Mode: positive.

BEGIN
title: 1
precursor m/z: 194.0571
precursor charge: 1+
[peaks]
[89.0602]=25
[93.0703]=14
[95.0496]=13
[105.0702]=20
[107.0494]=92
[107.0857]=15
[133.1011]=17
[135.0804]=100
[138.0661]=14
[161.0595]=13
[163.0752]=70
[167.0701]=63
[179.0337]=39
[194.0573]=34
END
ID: Low-mass fragments fit 138.0661 C6H8N3O+, 95.0496 C6H7O+, 89.0602 C4H9O2+. Commonly read as 89.0602 (polyethylene glycol unit), though other structures fit. RT 113 s.

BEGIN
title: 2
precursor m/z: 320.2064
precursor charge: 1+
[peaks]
[83.0860]=5 <C6H11+>
[201.1120]=100 <C10H17O4+>
[202.1153]=14
[320.2065]=31 <C15H30NO6+ precursor>
END
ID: Tentative composition C15H30NO6+. This ion alone may not settle the call. Confidence 0.68. RT 112 s.

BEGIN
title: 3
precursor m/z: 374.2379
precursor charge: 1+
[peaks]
[87.0446]=100 <C4H7O2+>
[88.0479]=5
[89.0602]=13 <C4H9O2+>
[113.0599]=7 <C6H9O2+>
[131.0703]=27 <C6H11O3+>
[133.0860]=7 <C6H13O3+>
[175.0965]=7 <C8H15O4+>
[219.1225]=13
[307.1747]=8 <C14H27O7+ (CH9NO2 lost)>
END
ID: Tentative composition C15H36NO9+. Confidence 0.66. RT 117 s.
Structure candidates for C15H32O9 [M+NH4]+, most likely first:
- COC(O)COCCOCCOCCOCCOCCOCCO (0.41)
- none of these (0.59)

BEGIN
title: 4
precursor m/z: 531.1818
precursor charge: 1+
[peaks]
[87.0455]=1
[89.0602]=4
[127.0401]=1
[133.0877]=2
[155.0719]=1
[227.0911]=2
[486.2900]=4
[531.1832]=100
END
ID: Ion formula C25H32NaO11+; adduct and structure open. This ion alone may not settle the call. RT 118 s.

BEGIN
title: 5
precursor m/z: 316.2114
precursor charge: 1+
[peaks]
[81.0704]=6 <C6H9+>
[102.0916]=100 <C5H12NO+>
[103.0948]=6
[115.0391]=5 <C5H7O3+>
[123.1169]=22 <C9H15+>
[170.0571]=4
[185.0806]=5 <C9H13O4+>
[194.0572]=9
[197.0806]=8
[209.0806]=7
[263.0910]=7
[316.2113]=51 <C16H30NO5+ precursor>
END
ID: Likely formula C16H29NO5 ([M+H]+, ion C16H30NO5+). This scan alone may not settle the call. Confidence 0.85. RT 108 s.
Structure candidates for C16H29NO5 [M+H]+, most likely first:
- COC(=O)CCC(=O)OCCN1C(C)(C)CC(O)CC1(C)C (0.09)
- CC1(C)CC(OC(=O)CCCC(=O)O)CC(C)(C)N1CCO (in silico) (0.03)
- none of these (0.88)

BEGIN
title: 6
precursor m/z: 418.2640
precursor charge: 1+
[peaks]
[87.0446]=100 <C4H7O2+>
[88.0478]=5
[89.0602]=24 <C4H9O2+>
[95.0496]=5 <C6H7O+>
[113.0599]=11 <C6H9O2+>
[131.0703]=18 <C6H11O3+>
[133.0859]=16 <C6H13O3+>
[175.0964]=12 <C8H15O4+>
[177.1121]=4 <C8H17O4+>
[351.2007]=6 <C16H31O8+ (CH9NO2 lost)>
END
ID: [M+NH4]+ of C17H36O10; a weak lead is COC(O)COCCOCCOCCOCCOCCOCCOCCO or something close to it. Confidence 0.51. RT 126 s.
Structure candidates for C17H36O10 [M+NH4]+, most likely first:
- COC(O)COCCOCCOCCOCCOCCOCCOCCO (0.17)
- none of these (0.83)

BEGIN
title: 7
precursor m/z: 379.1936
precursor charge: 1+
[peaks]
[347.1672]=95 <C21H20FN4+ (CH4O lost)>
[348.1705]=18
[379.1935]=100 <C22H24FN4O+ precursor>
END
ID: Tentative composition C22H24FN4O+. Confidence 0.56. RT 118 s.

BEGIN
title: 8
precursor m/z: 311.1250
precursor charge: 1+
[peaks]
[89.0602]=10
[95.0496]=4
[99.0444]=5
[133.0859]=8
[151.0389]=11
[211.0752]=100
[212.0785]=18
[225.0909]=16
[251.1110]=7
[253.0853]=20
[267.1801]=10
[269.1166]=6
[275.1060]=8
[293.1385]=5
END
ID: Formula candidates: C17H20NaO4+ (69% of fragment height). Low-mass fragments fit 133.0859 C6H13O3+, 89.0602 C4H9O2+. RT 119 s.

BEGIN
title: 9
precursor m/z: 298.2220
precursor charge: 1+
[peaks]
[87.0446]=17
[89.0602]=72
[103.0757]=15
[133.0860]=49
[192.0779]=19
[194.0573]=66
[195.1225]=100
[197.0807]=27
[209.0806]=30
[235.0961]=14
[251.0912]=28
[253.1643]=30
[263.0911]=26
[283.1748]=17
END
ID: Likely formula C13H28O6 ([M+NH4]+, ion C13H32NO6+). Much of the strong signal is not assigned to this ion. RT 109 s.

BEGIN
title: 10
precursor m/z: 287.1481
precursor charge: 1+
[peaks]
[107.0494]=30 <C7H7O+>
[123.0804]=6 <C8H11O+>
[135.0804]=15 <C9H11O+>
[163.0752]=54
[164.0786]=7
[167.0701]=100 <C9H11O3+>
[168.0735]=12
[193.0857]=6 <C11H13O3+ (C3H10O3 lost)>
[195.1013]=43 <C11H15O3+ (C3H8O3 lost)>
[196.1050]=6
[207.1377]=7 <C13H19O2+ (CH4O4 lost)>
[211.0954]=8
[213.1119]=41 <C11H17O4+ (C3H6O2 lost)>
[253.1203]=10
END
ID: Likely formula C14H22O6 ([M+H]+, ion C14H23O6+). Confidence 0.85. RT 125 s.
Structure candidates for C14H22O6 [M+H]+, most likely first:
- COc1cc(CCCO)cc(OC)c1OC(CO)CO (0.14)
- none of these (0.86)

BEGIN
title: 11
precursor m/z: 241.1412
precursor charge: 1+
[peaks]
[83.0221]=6
[95.0496]=5 <C6H7O+>
[99.0444]=4 <C5H7O2+>
[109.0650]=5 <C7H9O+>
[123.0805]=5 <C8H11O+>
[181.0834]=100 <C8H14NaO3+ (C3H8O lost)>
[182.0868]=11
[241.1406]=46 <C11H22NaO4+ precursor>
END
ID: Tentative composition C11H22NaO4+. Confidence 0.82. RT 105 s.
Structure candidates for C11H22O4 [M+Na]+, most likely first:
- 4-methoxy-2,4-dimethyl-6-propan-2-yloxyoxan-3-ol, COC1(C)CC(OC(C)C)OC(C)C1O (0.05)
- 2-(hydroxymethyl)-4,5-dimethyl-6-propan-2-yloxyoxan-3-ol, CC(C)OC1OC(CO)C(O)C(C)C1C (0.05)
- none of these (0.90)

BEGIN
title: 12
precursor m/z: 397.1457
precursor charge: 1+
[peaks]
[89.0603]=1 <C4H9O2+>
[104.1073]=6
[167.0702]=25 <C9H11O3+>
[168.0744]=1
[184.0733]=7 <C9H12O4+•>
[185.0421]=4 <C6H10NaO5+>
[185.0807]=2 <C9H13O4+>
[234.0859]=11 <C11H15NaO4+•>
[235.0937]=15 <C11H16NaO4+>
[236.0979]=2
[313.1108]=1
[345.1319]=2
[367.1335]=1
[397.1461]=100 <C17H26NaO9+ precursor>
END
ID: Likely formula C17H26O9 ([M+Na]+, ion C17H26NaO9+). Confidence 0.77. RT 109 s.
Structure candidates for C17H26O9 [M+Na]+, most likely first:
- Dihydrosyringin, COc1cc(CCCO)cc(OC)c1OC1OC(CO)C(O)C(O)C1O (0.25)
- none of these (0.75)

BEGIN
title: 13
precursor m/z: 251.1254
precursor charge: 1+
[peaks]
[89.0602]=4 <C4H9O2+>
[93.0703]=2 <C7H9+>
[99.0444]=2 <C5H7O2+>
[103.0757]=5 <C5H11O2+>
[109.0651]=2 <C7H9O+>
[125.0597]=2 <C7H9O2+>
[133.0860]=2 <C6H13O3+>
[191.0698]=2
[192.0779]=3
[209.1177]=2 <C12H17O3+ (H3NaO lost)>
[223.0964]=3
[223.1337]=2
[235.0995]=2
[251.1250]=100 <C12H20NaO4+ precursor>
END
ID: Likely formula C12H20O4 ([M+Na]+, ion C12H20NaO4+). This scan alone may not settle the call. Confidence 0.71. RT 106 s.

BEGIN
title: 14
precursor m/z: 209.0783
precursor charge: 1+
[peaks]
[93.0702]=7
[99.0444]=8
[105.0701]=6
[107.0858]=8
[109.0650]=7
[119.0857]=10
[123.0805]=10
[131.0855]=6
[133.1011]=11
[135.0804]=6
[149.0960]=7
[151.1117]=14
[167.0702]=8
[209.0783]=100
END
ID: Low-mass fragments fit 123.0805 C8H11O+, 109.0650 C7H9O+, 107.0858 C8H11+, 99.0444 C5H7O2+, 93.0702 C7H9+. RT 126 s.

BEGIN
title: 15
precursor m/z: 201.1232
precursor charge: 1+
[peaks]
[95.0859]=36 <C7H11+>
[97.1015]=18 <C7H13+>
[112.1122]=4 <C7H14N+ (C2H3NO3 lost)>
[122.0965]=5 <C8H12N+ (CH5NO3 lost)>
[123.0805]=20 <C8H11O+ (CH6N2O2 lost)>
[140.1068]=100 <C8H14NO+ (CH3NO2 lost)>
[141.1102]=11
[158.1174]=29 <C8H16NO2+ (HNCO lost)>
END
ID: Tentative composition C9H17N2O3+. The call may need more than this one scan. Confidence 0.76. RT 106 s.

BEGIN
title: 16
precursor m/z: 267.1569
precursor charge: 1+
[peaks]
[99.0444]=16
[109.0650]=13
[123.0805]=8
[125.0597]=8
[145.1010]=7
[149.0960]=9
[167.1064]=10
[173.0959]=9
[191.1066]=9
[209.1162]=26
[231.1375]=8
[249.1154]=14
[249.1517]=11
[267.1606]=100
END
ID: Precursor loses 2 H2O to 231.1375. Low-mass fragments fit 145.1010 C11H13+, 99.0444 C5H7O2+. RT 125 s.

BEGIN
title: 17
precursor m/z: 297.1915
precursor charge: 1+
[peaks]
[87.0445]=100 <C4H7O2+>
[89.0602]=25 <C4H9O2+>
[103.0757]=28 <C5H11O2+>
[133.0859]=13 <C6H13O3+>
[147.1015]=5 <C7H15O3+>
END
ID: [M+H]+ of C13H28O7; best candidate, uncertain: hexaethylene glycol monomethyl ether, COCCOCCOCCOCCOCCOCCO. Confidence 0.59. RT 121 s.
Structure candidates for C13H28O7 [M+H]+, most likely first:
- hexaethylene glycol monomethyl ether, COCCOCCOCCOCCOCCOCCO (0.59)
- none of these (0.41)

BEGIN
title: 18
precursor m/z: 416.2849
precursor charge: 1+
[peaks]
[89.0602]=100 <C4H9O2+>
[90.0635]=5
[133.0860]=90 <C6H13O3+>
[134.0894]=6
[177.1121]=32 <C8H17O4+>
[221.1379]=5 <C10H21O5+>
[283.1749]=5 <C12H27O7+>
[327.2008]=4 <C14H31O8+ (C4H11NO lost)>
[371.2272]=60 <C16H35O9+ (C2H7N lost)>
[372.2309]=14
[416.2852]=15 <C18H42NO9+ precursor>
END
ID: Likely formula C18H38O9 ([M+NH4]+, ion C18H42NO9+). Confidence 0.84. RT 120 s.
Structure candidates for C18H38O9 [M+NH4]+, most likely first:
- 3,6,9,12,15,18,21,24-octaoxahexacosan-1-ol, CCOCCOCCOCCOCCOCCOCCOCCOCCO (0.41)
- none of these (0.59)

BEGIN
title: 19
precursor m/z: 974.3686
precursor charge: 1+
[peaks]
[115.0391]=8 <C5H7O3+>
[133.0494]=6 <C5H9O4+>
[153.0544]=10 <C8H9O3+>
[185.0807]=100 <C9H13O4+>
[186.0840]=10
[194.0571]=6
[197.0806]=7 <C10H13O4+>
[209.0806]=22 <C11H13O4+>
[227.0910]=16 <C11H15O5+>
[251.0910]=5 <C13H15O5+>
[263.0911]=6 <C14H15O5+>
[281.1016]=16 <C14H17O6+>
[317.1225]=5 <C14H21O8+>
[498.1488]=9 <C36H20NO2+>
END
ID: Tentative composition C40H64NO26+. Confidence 0.67. RT 112 s.

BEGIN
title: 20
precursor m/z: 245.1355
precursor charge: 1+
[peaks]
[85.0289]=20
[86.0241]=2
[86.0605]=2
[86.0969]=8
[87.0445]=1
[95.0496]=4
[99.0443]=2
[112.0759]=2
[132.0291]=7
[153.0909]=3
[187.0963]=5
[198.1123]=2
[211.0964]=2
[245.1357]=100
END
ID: No annotation. RT 105 s.

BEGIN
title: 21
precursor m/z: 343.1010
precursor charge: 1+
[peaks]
[81.0340]=7 <C5H5O+>
[87.0445]=6 <C4H7O2+>
[89.0602]=13 <C4H9O2+>
[109.0286]=5 <C6H5O2+>
[133.0859]=9 <C6H13O3+>
[140.0467]=6
[143.0941]=7
[155.0701]=5 <C8H11O3+>
[181.0494]=100 <C9H9O4+>
[182.0527]=12
[202.1072]=5
[325.0913]=9 <C15H17O8+ (H2O lost)>
[327.2007]=5
[343.1002]=6 <C15H19O9+ precursor>
END
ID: [M+H-H2O]+ of C15H20O10; a weak lead is COc1cc(C(=O)OCC2OC(O)C(O)C(O)C2O)cc(OC)c1O or something close to it. Confidence 0.51. RT 128 s.
Structure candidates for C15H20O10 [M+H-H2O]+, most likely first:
- COc1cc(C(=O)OCC2OC(O)C(O)C(O)C2O)cc(OC)c1O (0.37)
- Benzoic acid + 1O, 2MeO, O-Hex, COc1cc(C(=O)OC2OC(CO)C(O)C(O)C2O)cc(OC)c1O (0.09)
- none of these (0.54)

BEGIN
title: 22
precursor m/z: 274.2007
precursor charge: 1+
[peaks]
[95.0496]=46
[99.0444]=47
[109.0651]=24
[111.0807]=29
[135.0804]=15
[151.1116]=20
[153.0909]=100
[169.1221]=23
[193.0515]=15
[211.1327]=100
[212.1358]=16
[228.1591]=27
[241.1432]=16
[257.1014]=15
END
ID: Tentative composition C14H28NO4+. RT 117 s.

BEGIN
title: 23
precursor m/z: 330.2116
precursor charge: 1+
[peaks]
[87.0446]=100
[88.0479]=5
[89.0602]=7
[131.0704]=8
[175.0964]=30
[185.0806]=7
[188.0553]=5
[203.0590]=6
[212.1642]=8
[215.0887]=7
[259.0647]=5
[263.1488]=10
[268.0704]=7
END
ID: Low-mass fragments fit 131.0704 C6H11O3+, 89.0602 C4H9O2+, 87.0446 C4H7O2+. RT 108 s.

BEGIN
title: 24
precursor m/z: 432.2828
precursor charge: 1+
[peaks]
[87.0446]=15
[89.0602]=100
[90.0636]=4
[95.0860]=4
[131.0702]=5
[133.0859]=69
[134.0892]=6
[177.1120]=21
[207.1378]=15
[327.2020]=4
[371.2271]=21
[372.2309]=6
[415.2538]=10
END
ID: Low-mass fragments fit 133.0859 C6H13O3+, 89.0602 C4H9O2+, 87.0446 C4H7O2+. Commonly read as 133.0859 (polyethylene glycol unit), 89.0602 (polyethylene glycol unit), though other structures fit. RT 121 s.

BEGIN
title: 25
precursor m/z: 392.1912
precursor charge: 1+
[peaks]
[107.0495]=11 <C7H7O+>
[135.0804]=7 <C9H11O+>
[149.0233]=58 <C8H5O3+>
[150.0266]=10
[163.0752]=33 <C10H11O2+>
[164.0786]=4
[167.0338]=6 <C8H7O4+>
[167.0701]=67 <C9H11O3+>
[168.0735]=8
[195.1015]=34 <C11H15O3+>
[196.1051]=5
[213.1120]=100 <C11H17O4+>
[214.1154]=15
[231.0649]=4
END
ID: [M+NH4]+ of C17H26O9; a weak lead is Dihydrosyringin, COc1cc(CCCO)cc(OC)c1OC1OC(CO)C(O)C(O)C1O or something close to it. Confidence 0.62. RT 110 s.
Structure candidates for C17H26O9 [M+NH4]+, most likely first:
- Dihydrosyringin, COc1cc(CCCO)cc(OC)c1OC1OC(CO)C(O)C(O)C1O (0.62)
- none of these (0.38)

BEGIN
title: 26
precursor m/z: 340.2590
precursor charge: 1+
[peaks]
[85.0289]=18 <C4H5O2+>
[87.0446]=34 <C4H7O2+>
[89.0602]=16
[96.0812]=22 <C6H10N+>
[114.0916]=27 <C6H12NO+>
[129.0547]=11 <C6H9O3+>
[131.0703]=12 <C6H11O3+>
[133.0859]=15
[209.1647]=52 <C12H21N2O+>
[227.1752]=25 <C12H23N2O2+>
[297.1901]=14
[322.2486]=100 <C18H32N3O2+ (H2O lost)>
[323.2518]=27
[340.2591]=97 <C18H34N3O3+ precursor>
END
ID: Likely formula C18H33N3O3 ([M+H]+, ion C18H34N3O3+). Confidence 0.86. RT 120 s.
Structure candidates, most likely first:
- O=C1CCCCCNC(=O)CCCCCNC(=O)CCCCCN1 as [M+H]+ (0.47)
- 6-[6-(6-aminohexanoylamino)hexanoylamino]hexanoic acid, NCCCCCC(=O)NCCCCCC(=O)NCCCCCC(=O)O as [M+H-H2O]+ (0.09)
- none of these (0.44)

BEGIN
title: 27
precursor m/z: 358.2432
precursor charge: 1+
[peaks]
[87.0446]=100 <C4H7O2+>
[88.0479]=4
[89.0602]=12 <C4H9O2+>
[129.0546]=6 <C6H9O3+>
[131.0703]=11 <C6H11O3+>
[133.0859]=7 <C6H13O3+>
[157.0857]=4 <C8H13O3+>
[175.0964]=42 <C8H15O4+>
[176.0998]=5
[263.1487]=19 <C12H23O6+ (C3H13NO2 lost)>
[358.2438]=6 <C15H36NO8+ precursor>
END
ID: Tentative composition C15H36NO8+. This ion alone may not settle the call. Confidence 0.78. RT 104 s.

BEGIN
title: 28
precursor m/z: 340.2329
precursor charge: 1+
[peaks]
[87.0445]=100 <C4H7O2+>
[89.0602]=68 <C4H9O2+>
[95.0496]=11 <C6H7O+>
[99.0444]=10 <C5H7O2+>
[109.0650]=9 <C7H9O+>
[123.0821]=8
[127.0745]=22
[131.0702]=12 <C6H11O3+>
[133.0859]=45 <C6H13O3+>
[175.0965]=34 <C8H15O4+>
[177.1128]=8 <C8H17O4+>
[239.1485]=12 <C10H23O6+>
[323.1528]=11
[340.2319]=90 <C15H34NO7+ precursor>
END
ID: Likely formula C15H30O7 ([M+NH4]+, ion C15H34NO7+). Confidence 0.87. RT 127 s.

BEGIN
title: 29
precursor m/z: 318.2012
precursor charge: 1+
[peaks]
[85.0401]=28 <C3H5N2O+>
[87.0445]=10 <C4H7O2+>
[102.0916]=12 <C5H12NO+>
[113.0724]=14
[116.0708]=61 <C5H10NO2+>
[137.0708]=13 <C7H9N2O+>
[159.0762]=23 <C6H11N2O3+>
[182.0950]=17 <C10H14O3+•>
[200.1028]=100 <C8H14N3O3+>
[201.1087]=10
[259.1147]=50
[260.1187]=22
[261.1312]=22
[300.1915]=21 <C14H26N3O4+ (H2O lost)>
END
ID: Tentative composition C14H28N3O5+. Confidence 0.61. RT 104 s.

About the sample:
Source given for the study: environmental samples
Acquired on: Q Exactive
Material: surface swab
Setting: roommates apartment
Extract: 50% ethanol swab
Dataset: MS Human Habitat Group 4
